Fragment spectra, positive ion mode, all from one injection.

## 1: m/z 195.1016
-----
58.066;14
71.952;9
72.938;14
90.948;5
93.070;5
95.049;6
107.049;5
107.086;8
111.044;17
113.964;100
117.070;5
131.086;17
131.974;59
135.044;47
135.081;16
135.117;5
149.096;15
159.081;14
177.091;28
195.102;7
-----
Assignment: The ion is C11H15O3+. It comes off at 156 s.

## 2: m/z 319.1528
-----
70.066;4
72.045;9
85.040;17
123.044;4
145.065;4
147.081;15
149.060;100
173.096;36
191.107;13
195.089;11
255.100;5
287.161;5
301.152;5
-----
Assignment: Precursor loses C6H10O4 to 173.096. By mass alone: 85.040 C3H5N2O+, 72.045 C3H6NO+. No confident formula. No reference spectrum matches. It comes off at 156 s.

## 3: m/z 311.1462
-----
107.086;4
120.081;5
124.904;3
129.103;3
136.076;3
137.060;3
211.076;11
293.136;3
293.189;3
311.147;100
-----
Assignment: Precursor loses H2O to 293.136. By mass alone: 136.076 C8H10NO+, 129.103 C6H13N2O+, 120.081 C8H10N+, 107.086 C8H11+. Commonly read as 136.076 (tyrosine immonium), 120.081 (phenylalanine immonium), though other structures fit. No confident formula. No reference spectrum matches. It comes off at 156 s.

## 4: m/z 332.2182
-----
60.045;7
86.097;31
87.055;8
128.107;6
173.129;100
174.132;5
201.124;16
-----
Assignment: [M+H]+ of C15H29N3O5; a weak lead is Ser-Ile-Leu, CCC(C)C(NC(=O)C(N)CO)C(=O)NC(CC(C)C)C(=O)O or something close to it. Likely class: Carboxylic acids and derivatives. (p = 0.51). It comes off at 157 s.
Candidates for C15H29N3O5 [M+H]+, with the chance of each: Ser-Ile-Ile, CCC(C)C(NC(=O)C(NC(=O)C(N)CO)C(C)CC)C(=O)O (0.16); Ser-Ile-Leu, CCC(C)C(NC(=O)C(N)CO)C(=O)NC(CC(C)C)C(=O)O (0.10); Ser-Leu-Leu, CC(C)CC(NC(=O)C(CC(C)C)NC(=O)C(N)CO)C(=O)O (0.04); Ser-Leu-Ile, CCC(C)C(NC(=O)C(CC(C)C)NC(=O)C(N)CO)C(=O)O (0.04); something else (0.66)
Annotated peaks: 201.124 C9H17N2O3+; 173.129 C8H17N2O2+; 128.107 C7H14NO+; 87.055 C3H7N2O+; 86.097 C5H12N+; 60.045 C2H6NO+

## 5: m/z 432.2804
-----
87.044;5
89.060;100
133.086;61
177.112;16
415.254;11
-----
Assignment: [M+NH4]+ of C18H38O10, probably Nonaethylene glycol, OCCOCCOCCOCCOCCOCCOCCOCCOCCO. Likely class: Organooxygen compounds. (p = 0.88). It comes off at 158 s.
Candidates for C18H38O10 [M+NH4]+, with the chance of each: Nonaethylene glycol, OCCOCCOCCOCCOCCOCCOCCOCCOCCO (0.88); something else (0.12)
Annotated peaks: 415.254 C18H39O10+ loss of NH3; 177.112 C8H17O4+ (piece *CCOCCOCCOCCO); 133.086 C6H13O3+ (piece *CCOCCOCCO); 89.060 C4H9O2+ (piece *CCOCCO); 87.044 C4H7O2+

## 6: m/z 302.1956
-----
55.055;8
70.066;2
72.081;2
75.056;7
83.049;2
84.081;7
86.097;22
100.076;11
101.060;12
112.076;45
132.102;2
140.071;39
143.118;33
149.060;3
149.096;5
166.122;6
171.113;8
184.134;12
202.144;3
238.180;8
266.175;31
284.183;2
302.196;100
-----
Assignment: Ion C15H28NO5+, likely [M+H]+ of C15H27NO5; structure open. (p = 0.89). It comes off at 158 s.
Annotated peaks: 302.196 C15H28NO5+ precursor; 266.175 C15H24NO3+ loss of 2 H2O; 238.180 C14H24NO2+ loss of CH2O2 + H2O; 202.144 C10H20NO3+; 184.134 C10H18NO2+; 166.122 C10H16NO+; 149.096 C10H13O+; 149.060 C9H9O2+; 140.071 C7H10NO2+; 132.102 C6H14NO2+; 112.076 C6H10NO+; 101.060 C5H9O2+; 100.076 C5H10NO+; 86.097 C5H12N+; 84.081 C5H10N+; 83.049 C5H7O+; 72.081 C4H10N+; 70.066 C4H8N+; 55.055 C4H7+

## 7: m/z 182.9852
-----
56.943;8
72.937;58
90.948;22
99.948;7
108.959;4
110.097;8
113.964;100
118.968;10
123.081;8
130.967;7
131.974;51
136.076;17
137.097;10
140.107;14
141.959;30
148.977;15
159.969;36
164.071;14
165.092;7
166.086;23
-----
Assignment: Reads as inorganic or metal-containing ion. (p = 0.80). It comes off at 158 s.

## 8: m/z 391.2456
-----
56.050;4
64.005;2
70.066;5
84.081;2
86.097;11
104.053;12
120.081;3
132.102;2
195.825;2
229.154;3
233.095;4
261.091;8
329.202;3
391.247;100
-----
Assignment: Tentative composition C17H33N4O6+. The selected precursor is its M+2 isotope peak. (p = 0.51). It comes off at 158 s.

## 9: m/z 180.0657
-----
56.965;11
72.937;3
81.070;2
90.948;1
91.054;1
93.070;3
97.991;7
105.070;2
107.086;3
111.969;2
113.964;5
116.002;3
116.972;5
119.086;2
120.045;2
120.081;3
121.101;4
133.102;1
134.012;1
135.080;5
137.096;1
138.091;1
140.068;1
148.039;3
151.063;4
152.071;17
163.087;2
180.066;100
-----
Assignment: Tentative composition C9H10NO3+. This ion alone may not settle the call. It comes off at 159 s.

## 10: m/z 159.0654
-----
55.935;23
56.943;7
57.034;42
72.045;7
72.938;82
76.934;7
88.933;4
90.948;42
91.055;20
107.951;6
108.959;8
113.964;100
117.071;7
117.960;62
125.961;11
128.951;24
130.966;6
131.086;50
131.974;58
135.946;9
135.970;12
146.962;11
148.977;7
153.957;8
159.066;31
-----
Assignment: Tentative composition C7H11O4+. A better scan would help confirm this. Some main peaks are unassigned, so the spectrum may be mixed. It comes off at 159 s.

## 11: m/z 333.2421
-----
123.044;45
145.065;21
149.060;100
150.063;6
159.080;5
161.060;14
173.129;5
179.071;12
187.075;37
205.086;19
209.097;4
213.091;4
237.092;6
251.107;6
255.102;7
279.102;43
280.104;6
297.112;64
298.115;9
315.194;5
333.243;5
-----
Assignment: Ion C21H33O3+, likely [M+H]+ of C21H32O3; structure open. (p = 0.72). It comes off at 160 s.
Candidates for C21H32O3 [M+H]+, with the chance of each: 17alpha-hydroxypregnenolone, CC(=O)C1(O)CCC2C3CC=C4CC(O)CCC4(C)C3CCC21C (0.43); something else (0.57)
Annotated peaks: 333.243 C21H33O3+ precursor; 205.086 C12H13O3+; 179.071 C10H11O3+; 161.060 C10H9O2+; 159.080 C11H11O+; 149.060 C9H9O2+; 145.065 C10H9O+; 123.044 C7H7O2+

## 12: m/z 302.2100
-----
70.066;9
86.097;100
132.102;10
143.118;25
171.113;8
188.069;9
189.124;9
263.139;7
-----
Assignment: By mass alone: 132.102 C6H14NO2+, 86.097 C5H12N+, 70.066 C4H8N+. Commonly read as 86.097 (leucine or isoleucine immonium), though other structures fit. No confident formula. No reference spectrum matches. It comes off at 161 s.

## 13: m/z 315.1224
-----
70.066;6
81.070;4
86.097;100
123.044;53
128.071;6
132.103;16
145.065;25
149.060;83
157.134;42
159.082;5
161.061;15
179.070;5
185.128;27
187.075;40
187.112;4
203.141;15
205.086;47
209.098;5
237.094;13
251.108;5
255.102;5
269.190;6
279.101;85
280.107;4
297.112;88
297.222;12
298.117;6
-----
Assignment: Precursor loses H2O to 297.112, 2 H2O to 279.101. By mass alone: 157.134 C8H17N2O+, 132.103 C6H14NO2+, 128.071 C6H10NO2+, 123.044 C7H7O2+, 86.097 C5H12N+, 70.066 C4H8N+. Commonly read as 86.097 (leucine or isoleucine immonium), though other structures fit. No confident formula. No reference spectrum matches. It comes off at 161 s.

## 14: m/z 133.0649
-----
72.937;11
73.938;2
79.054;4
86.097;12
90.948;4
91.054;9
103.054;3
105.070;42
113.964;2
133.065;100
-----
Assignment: Precursor loses CO to 105.070, C2H2O to 91.054. By mass alone: 105.070 C8H9+, 103.054 C8H7+, 91.054 C7H7+, 86.097 C5H12N+, 79.054 C6H7+. Commonly read as 91.054 (benzyl or tropylium), 86.097 (leucine or isoleucine immonium), though other structures fit. No confident formula. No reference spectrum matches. It comes off at 162 s.

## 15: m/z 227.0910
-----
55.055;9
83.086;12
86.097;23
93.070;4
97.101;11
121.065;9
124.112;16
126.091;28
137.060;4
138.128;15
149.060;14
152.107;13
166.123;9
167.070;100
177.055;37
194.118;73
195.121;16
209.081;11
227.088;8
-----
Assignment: Precursor loses H2O to 209.081, C2H4O2 to 167.070. By mass alone: 121.065 C8H9O+, 97.101 C7H13+, 83.086 C6H11+, 55.055 C4H7+. No confident formula. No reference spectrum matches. It comes off at 162 s.

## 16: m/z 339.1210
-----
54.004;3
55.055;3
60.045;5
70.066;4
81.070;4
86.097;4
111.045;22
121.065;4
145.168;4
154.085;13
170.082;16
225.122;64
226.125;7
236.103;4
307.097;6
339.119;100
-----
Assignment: By mass alone: 170.082 C8H12NO3+, 121.065 C8H9O+, 111.045 C6H7O2+, 86.097 C5H12N+, 81.070 C6H9+, 70.066 C4H8N+, 55.055 C4H7+. No confident formula. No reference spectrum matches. It comes off at 162 s.

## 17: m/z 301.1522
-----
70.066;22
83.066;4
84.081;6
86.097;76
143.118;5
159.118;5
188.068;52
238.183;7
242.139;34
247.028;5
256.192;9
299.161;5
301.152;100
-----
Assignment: Ion C15H22N2NaO3+, likely [M+Na]+ of C15H22N2O3; structure open. (p = 0.75). It comes off at 162 s.
Candidates for C15H22N2O3 [M+Na]+, with the chance of each: H-Leu-Phe-OH, CC(C)CC(N)C(=O)NC(Cc1ccccc1)C(=O)O (0.06); H-Ile-Phe, CCC(C)C(N)C(=O)NC(Cc1ccccc1)C(=O)O (0.05); Phenylalanylisoleucine, CCC(C)C(NC(=O)C(N)Cc1ccccc1)C(=O)O (0.05); H-Phe-Leu-OH, CC(C)CC(NC(=O)C(N)Cc1ccccc1)C(=O)O (0.03); something else (0.81)
Annotated peaks: 301.152 C15H22N2NaO3+ precursor; 242.139 C13H19N2NaO+•; 188.068 C9H11NNaO2+; 159.118 C12H15+; 143.118 C7H15N2O+; 86.097 C5H12N+; 84.081 C5H10N+; 70.066 C4H8N+

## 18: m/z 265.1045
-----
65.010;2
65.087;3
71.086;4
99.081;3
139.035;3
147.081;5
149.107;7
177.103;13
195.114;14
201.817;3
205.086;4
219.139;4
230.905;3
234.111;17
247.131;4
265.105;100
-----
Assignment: Tentative composition C12H18NaO5+. This ion alone may not settle the call. It comes off at 163 s.

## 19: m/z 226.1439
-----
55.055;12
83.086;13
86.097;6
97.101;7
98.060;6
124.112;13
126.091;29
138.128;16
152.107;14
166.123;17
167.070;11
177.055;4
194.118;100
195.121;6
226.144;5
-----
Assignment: Ion C12H20NO3+, likely [M+H]+ of C12H19NO3; structure open. (p = 0.88). It comes off at 163 s.
Annotated peaks: 226.144 C12H20NO3+ precursor; 194.118 C11H16NO2+ loss of CH4O; 167.070 C9H11O3+ loss of C3H9N; 166.123 C10H16NO+ loss of C2H4O2; 152.107 C9H14NO+ loss of C3H6O2; 138.128 C9H16N+ loss of C3H4O3; 126.091 C7H12NO+; 124.112 C8H14N+; 98.060 C5H8NO+; 97.101 C7H13+; 86.097 C5H12N+; 83.086 C6H11+; 55.055 C4H7+

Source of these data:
Source: Rattus norvegicus
Acquired on: Q Exactive
Preparation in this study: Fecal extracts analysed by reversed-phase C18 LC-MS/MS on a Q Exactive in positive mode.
Run details: setting: normal light-dark cycle; treatment: prebiotic diet; material: feces
Dataset: ONR Primary - Rat - fecal
Keywords: ONR, Stool, metabolomics, sleep, GNPS
